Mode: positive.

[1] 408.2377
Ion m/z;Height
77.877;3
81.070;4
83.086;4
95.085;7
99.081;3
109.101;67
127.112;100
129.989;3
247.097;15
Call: Tentative composition C22H34NO6+. This scan alone may not settle the call. RT 352 s.
Peaks: 247.097 = C14H15O4+ | 127.112 = C8H15O+ | 109.101 = C8H13+ | 95.085 = C7H11+ | 83.086 = C6H11+

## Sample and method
Species named by the depositors: Homo sapiens
Acquired on: Q Exactive
Study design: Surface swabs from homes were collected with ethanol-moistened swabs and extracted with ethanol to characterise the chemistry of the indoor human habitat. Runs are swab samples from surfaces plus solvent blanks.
Extract: ethanol
Setting: house
Material: surface swab
Dataset: Homechem LCMS data
Keywords: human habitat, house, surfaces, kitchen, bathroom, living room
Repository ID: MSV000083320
